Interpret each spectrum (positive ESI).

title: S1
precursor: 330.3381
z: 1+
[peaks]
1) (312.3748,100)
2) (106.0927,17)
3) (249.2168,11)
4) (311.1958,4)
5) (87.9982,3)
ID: Ion formula C20H44NO2+; adduct and structure open. Some main peaks are unassigned, so the spectrum may be mixed. tR 28.5 min.

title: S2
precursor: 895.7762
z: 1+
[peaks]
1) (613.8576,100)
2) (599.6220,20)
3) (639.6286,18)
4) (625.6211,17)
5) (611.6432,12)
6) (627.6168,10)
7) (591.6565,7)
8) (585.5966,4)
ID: Ion formula C56H104NaO6+; adduct and structure open. A better scan would help confirm this. tR 28.5 min.

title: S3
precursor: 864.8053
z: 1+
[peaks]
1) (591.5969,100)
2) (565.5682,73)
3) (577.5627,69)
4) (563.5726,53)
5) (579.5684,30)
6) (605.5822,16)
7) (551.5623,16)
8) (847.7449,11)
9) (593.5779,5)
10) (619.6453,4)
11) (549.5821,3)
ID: Ion formula C54H106NO6+; adduct and structure open. A better scan would help confirm this. tR 28.5 min.

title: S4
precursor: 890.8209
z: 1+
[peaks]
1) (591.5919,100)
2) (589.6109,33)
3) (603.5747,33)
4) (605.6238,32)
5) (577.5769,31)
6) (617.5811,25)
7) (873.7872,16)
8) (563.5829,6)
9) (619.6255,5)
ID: Best ion formula, uncertain: C56H108NO6+. tR 28.5 min.

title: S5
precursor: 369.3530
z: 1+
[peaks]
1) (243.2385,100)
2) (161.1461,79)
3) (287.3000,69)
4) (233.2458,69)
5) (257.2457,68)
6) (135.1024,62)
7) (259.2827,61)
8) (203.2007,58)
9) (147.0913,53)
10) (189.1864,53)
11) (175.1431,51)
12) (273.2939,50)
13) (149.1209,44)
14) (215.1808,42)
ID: Ion formula C27H45+; adduct and structure open. A better scan would help confirm this. Some main peaks are unassigned, so the spectrum may be mixed. tR 28.6 min.

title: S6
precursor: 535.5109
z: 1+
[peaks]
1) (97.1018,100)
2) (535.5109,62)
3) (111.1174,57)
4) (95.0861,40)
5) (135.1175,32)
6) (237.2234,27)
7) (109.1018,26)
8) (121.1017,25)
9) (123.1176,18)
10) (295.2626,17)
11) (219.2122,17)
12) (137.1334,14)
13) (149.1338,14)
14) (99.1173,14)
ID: Best ion formula, uncertain: C35H67O3+. tR 28.6 min.
Peaks:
- 95.0861 C7H11+
- 97.1018 C7H13+
- 99.1173 C7H15+
- 109.1018 C8H13+
- 111.1174 C8H15+
- 121.1017 C9H13+
- 123.1176 C9H15+
- 135.1175 C10H15+
- 137.1334 C10H17+
- 149.1338 C11H17+
- 219.2122 C16H27+
- 237.2234 C16H29O+
- 535.5109 C35H67O3+ precursor

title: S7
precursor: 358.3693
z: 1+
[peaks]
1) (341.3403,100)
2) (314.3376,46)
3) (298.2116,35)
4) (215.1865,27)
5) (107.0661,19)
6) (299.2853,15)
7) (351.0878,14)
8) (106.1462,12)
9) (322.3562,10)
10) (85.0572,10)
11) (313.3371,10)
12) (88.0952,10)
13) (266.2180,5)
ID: Ion formula C22H48NO2+; adduct and structure open. tR 28.6 min.

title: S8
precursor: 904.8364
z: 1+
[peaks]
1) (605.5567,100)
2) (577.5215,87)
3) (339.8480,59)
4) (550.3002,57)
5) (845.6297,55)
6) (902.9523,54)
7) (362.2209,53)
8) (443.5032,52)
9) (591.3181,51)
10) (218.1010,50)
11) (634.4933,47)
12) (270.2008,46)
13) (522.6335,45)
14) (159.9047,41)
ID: Ion formula C57H110NO6+; adduct and structure open. tR 28.6 min.

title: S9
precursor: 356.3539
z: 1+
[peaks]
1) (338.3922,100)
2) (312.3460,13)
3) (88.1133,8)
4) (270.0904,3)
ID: Ion formula C22H46NO2+; adduct and structure open. Some main peaks are unassigned, so the spectrum may be mixed. tR 28.6 min.

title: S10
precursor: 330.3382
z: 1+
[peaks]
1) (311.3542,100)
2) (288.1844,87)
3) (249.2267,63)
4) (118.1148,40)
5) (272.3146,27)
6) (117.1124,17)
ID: Best ion formula, uncertain: C20H44NO2+. Some main peaks are unassigned, so the spectrum may be mixed. tR 28.6 min.

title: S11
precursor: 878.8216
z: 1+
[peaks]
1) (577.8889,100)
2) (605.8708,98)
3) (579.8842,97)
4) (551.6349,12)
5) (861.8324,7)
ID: Best ion formula, uncertain: C55H108NO6+. A better scan would help confirm this. Some main peaks are unassigned, so the spectrum may be mixed. tR 28.7 min.

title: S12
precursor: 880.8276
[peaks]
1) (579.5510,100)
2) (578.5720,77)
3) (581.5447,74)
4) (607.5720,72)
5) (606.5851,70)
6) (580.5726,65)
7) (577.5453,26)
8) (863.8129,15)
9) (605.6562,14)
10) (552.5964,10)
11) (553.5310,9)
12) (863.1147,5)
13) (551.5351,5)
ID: Best ion formula, uncertain: C55H108NO6+. The selected precursor is its M+2 isotope peak. tR 28.7 min.

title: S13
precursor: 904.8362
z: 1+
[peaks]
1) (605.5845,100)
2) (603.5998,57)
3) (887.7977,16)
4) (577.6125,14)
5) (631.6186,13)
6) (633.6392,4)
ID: Best ion formula, uncertain: C57H110NO6+. tR 28.8 min.

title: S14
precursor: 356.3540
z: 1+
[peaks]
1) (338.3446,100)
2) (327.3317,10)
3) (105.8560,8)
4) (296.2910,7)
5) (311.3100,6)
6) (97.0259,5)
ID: C22H46NO2+; most likely C22H45NO2 as [M+H]+. No structure assigned. tR 28.8 min.
Peaks:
- 338.3446 C22H44NO+ (loss of H2O)

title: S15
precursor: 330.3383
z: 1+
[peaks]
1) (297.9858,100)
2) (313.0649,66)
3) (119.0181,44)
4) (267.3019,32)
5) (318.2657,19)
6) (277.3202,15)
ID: Best ion formula, uncertain: C20H44NO2+. Some main peaks are unassigned, so the spectrum may be mixed. tR 28.8 min.

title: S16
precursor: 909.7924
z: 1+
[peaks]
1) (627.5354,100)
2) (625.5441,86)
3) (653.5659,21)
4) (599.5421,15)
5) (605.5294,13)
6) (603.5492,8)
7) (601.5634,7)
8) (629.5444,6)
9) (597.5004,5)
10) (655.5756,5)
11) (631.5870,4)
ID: C57H106NaO6+; most likely C57H106O6 as [M+Na]+. No structure assigned. Class: Glycerolipids. A better scan would help confirm this. tR 28.8 min.
Peaks:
- 603.5492 C41H72NaO+
- 605.5294 C40H70NaO2+
- 625.5441 C38H73O6+

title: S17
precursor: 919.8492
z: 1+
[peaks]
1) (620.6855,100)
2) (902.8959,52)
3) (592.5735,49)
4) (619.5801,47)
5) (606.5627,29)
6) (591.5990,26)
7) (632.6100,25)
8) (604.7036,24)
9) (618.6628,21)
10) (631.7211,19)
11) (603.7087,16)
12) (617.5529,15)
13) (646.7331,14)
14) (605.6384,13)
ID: Best ion formula, uncertain: C57H111N2O6+. This ion alone may not settle the call. tR 28.8 min.
Peaks:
- 605.6384 C40H81N2O+
- 617.5529 C40H73O4+
- 619.5801 C39H75N2O3+

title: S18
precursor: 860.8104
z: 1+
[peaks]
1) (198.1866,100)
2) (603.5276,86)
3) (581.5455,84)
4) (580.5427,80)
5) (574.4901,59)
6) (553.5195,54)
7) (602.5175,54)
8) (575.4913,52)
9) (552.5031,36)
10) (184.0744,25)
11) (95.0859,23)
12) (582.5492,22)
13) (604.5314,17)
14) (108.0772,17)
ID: Best ion formula, uncertain: C55H106NO5+. tR 28.8 min.

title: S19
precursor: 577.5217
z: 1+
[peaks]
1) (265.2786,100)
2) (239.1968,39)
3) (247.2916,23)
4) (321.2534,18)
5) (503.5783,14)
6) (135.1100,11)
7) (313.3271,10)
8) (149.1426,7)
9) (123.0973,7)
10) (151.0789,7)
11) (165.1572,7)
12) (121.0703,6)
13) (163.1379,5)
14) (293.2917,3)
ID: Best ion formula, uncertain: C37H69O4+. A better scan would help confirm this. Some main peaks are unassigned, so the spectrum may be mixed. tR 28.9 min.

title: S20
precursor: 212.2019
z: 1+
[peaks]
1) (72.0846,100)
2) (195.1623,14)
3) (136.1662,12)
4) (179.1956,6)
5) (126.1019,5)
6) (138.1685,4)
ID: Best ion formula, uncertain: C13H26NO+. Some main peaks are unassigned, so the spectrum may be mixed. tR 28.9 min.

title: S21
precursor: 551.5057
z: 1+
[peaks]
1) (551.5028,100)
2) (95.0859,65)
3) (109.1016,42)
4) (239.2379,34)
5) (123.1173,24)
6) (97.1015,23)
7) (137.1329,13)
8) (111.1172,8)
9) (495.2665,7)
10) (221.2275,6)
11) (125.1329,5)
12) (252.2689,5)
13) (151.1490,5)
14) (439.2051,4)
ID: Ion formula C35H67O4+; adduct and structure open. Class: Glycerolipids. tR 28.9 min.
Peaks:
- 95.0859 C7H11+
- 97.1015 C7H13+
- 109.1016 C8H13+
- 111.1172 C8H15+
- 123.1173 C9H15+
- 125.1329 C9H17+
- 137.1329 C10H17+
- 151.1490 C11H19+
- 221.2275 C16H29+
- 239.2379 C16H31O+
- 551.5028 C35H67O4+ precursor

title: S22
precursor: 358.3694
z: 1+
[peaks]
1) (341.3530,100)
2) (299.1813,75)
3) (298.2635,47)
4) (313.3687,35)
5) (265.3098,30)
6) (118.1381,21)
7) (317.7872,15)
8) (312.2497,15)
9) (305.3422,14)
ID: Best ion formula, uncertain: C22H48NO2+. tR 28.9 min.

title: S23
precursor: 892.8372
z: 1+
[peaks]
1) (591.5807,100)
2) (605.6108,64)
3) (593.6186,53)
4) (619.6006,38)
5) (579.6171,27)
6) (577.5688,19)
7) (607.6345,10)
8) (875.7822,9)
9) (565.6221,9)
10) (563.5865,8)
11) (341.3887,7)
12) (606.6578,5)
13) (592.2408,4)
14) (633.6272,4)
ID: Best ion formula, uncertain: C56H110NO6+. tR 29.0 min.

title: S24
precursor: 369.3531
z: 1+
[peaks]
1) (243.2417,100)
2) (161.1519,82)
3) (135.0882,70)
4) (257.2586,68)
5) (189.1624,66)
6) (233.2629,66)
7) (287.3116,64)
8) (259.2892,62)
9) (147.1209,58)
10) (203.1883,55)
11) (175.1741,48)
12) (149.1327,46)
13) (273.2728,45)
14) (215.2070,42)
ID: Ion formula C27H45+; adduct and structure open. A better scan would help confirm this. Some main peaks are unassigned, so the spectrum may be mixed. tR 29.1 min.

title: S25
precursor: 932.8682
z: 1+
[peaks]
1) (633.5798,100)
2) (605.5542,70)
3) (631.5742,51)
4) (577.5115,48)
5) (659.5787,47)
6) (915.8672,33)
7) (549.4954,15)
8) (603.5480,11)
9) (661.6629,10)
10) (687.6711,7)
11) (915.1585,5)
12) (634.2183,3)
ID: Ion formula C59H114NO6+; adduct and structure open. tR 29.1 min.

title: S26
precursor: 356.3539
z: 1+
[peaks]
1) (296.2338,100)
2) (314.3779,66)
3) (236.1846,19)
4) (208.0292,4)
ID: Ion formula C22H46NO2+; adduct and structure open. Some main peaks are unassigned, so the spectrum may be mixed. tR 29.1 min.

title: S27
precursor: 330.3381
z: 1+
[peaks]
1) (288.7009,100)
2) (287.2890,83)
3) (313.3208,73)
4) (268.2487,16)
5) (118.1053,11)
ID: Ion formula C20H44NO2+; adduct and structure open. Some main peaks are unassigned, so the spectrum may be mixed. tR 29.1 min.

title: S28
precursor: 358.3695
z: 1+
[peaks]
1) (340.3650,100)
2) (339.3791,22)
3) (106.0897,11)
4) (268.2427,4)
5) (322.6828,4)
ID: Best ion formula, uncertain: C22H48NO2+. Some main peaks are unassigned, so the spectrum may be mixed. tR 29.1 min.

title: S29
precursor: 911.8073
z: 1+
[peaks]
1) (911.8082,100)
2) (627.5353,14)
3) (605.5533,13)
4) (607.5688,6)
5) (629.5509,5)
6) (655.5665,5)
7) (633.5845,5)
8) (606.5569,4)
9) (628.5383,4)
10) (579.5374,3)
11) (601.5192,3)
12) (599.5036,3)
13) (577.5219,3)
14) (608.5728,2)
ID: C57H108NaO6+; most likely C57H108O6 as [M+Na]+. No structure assigned. Class: Glycerolipids. tR 29.1 min.
Peaks:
- 599.5036 C37H68NaO4+
- 601.5192 C37H70NaO4+
- 627.5353 C39H72NaO4+
- 629.5509 C39H74NaO4+
- 655.5665 C41H76NaO4+
- 911.8082 C57H108NaO6+ precursor

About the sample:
Source: Homo sapiens
MS platform: LTQ Orbitrap Velos
Time: 48 h
Strain: HEK293T
Material: cells
Dataset: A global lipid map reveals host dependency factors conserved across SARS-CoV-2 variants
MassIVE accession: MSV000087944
